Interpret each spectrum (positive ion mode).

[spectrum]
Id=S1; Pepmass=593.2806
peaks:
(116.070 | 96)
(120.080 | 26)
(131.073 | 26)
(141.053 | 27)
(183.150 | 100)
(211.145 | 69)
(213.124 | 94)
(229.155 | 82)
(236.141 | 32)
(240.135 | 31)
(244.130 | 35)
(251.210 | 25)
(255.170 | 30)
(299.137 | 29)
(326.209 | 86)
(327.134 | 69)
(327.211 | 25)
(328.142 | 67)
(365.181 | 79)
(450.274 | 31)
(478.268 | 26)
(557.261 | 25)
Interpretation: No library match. Tentative formulas, best first: C33H41N2O8+ (score 0.24, explains 100%); C26H46N2O11P+ (score 0.12, explains 100%). Neutral losses: 2 H2O to 557.261. By mass alone: 116.070 C5H10NO2+. Retention time: 357 s.

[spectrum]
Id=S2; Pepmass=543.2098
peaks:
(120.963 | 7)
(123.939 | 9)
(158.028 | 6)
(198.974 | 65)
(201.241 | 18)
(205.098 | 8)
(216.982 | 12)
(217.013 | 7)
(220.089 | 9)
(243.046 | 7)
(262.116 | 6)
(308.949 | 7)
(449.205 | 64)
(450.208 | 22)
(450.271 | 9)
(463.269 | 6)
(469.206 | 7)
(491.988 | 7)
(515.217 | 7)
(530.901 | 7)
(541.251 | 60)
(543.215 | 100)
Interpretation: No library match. Formula: undetermined. Neutral losses: CO to 515.217, C2H2O3 to 469.206. Retention time: 666 s.

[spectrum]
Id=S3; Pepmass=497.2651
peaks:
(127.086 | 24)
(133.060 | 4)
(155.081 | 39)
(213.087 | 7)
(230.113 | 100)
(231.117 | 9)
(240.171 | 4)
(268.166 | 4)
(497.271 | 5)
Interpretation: [M+H]+ of C22H36N6O7; a weak lead is CCC(C)C(NC(=O)C1CCCN1C(=O)CN)C(=O)N1CCCC1C(=O)NC(CC(N)=O)C(=O)O or something close to it. Likely class: Polypeptides. Retention time: 198 s.
Candidates for C22H36N6O7 [M+H]+, with the chance of each: CCC(C)C(NC(=O)C1CCCN1C(=O)CN)C(=O)N1CCCC1C(=O)NC(CC(N)=O)C(=O)O 0.30; CC(C)CC(NC(=O)C1CCCN1C(=O)CN)C(=O)N1CCCC1C(=O)NC(CC(N)=O)C(=O)O (in silico) 0.10; something else 0.60

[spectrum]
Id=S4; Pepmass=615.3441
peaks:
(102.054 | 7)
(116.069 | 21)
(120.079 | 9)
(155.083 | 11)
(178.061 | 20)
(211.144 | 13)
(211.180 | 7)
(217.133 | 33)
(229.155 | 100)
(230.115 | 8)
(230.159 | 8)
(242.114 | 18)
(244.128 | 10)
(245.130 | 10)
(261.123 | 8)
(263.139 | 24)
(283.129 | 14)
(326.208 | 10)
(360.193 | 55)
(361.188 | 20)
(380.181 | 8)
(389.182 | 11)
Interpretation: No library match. Formula: undetermined. By mass alone: 116.069 C5H10NO2+, 102.054 C4H8NO2+. Retention time: 337 s.

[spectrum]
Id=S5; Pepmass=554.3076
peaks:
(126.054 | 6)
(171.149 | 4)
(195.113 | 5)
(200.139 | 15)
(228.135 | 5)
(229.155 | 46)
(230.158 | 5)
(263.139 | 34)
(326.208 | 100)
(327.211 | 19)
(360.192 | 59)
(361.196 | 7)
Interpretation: Ion C26H44N5O8+, likely [M+H]+ of C26H43N5O8; structure open. This scan alone may not settle the call. Retention time: 315 s.
Candidates for C26H43N5O8 [M+H]+, with the chance of each: CCC(C)C(NC(=O)C1CCCN1C(=O)C1CCCN1C(=O)C(NC(=O)C(N)CC(=O)O)C(C)CC)C(=O)O (in silico) 0.07; CCC(C)C(NC(=O)C(N)CC(=O)O)C(=O)N1CCCC1C(=O)N1CCCC1C(=O)NC(CC(C)C)C(=O)O (in silico) 0.03; something else 0.90

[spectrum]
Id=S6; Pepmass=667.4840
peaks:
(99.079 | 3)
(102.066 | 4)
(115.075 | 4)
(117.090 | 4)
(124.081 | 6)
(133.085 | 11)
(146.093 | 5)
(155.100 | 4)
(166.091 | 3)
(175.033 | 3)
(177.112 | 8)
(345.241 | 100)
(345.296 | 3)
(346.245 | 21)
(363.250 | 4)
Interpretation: Best ion formula, uncertain: C40H68NaO6+. Another ion of the same compound would help confirm this. Retention time: 710 s.

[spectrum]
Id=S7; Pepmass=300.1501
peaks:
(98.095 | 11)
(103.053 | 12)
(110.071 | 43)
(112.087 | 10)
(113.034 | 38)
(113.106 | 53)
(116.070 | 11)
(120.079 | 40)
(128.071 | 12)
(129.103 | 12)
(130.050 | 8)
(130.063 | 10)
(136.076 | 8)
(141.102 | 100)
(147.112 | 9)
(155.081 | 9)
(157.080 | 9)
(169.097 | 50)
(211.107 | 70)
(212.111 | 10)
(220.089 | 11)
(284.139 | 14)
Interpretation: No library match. Formula: undetermined. By mass alone: 116.070 C5H10NO2+, 113.106 C6H13N2+, 98.095 C6H12N+. Retention time: 219 s.

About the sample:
Species: Photorhabdus or Xenorhabdus
MS platform: impact
Preparation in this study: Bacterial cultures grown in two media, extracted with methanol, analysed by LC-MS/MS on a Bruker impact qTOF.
Method: Bruker impact qTOF LC-MS/MS
Extract: methanol
Material: bacterial culture extract
Data set: PhotoXeno Thai screen
Tags: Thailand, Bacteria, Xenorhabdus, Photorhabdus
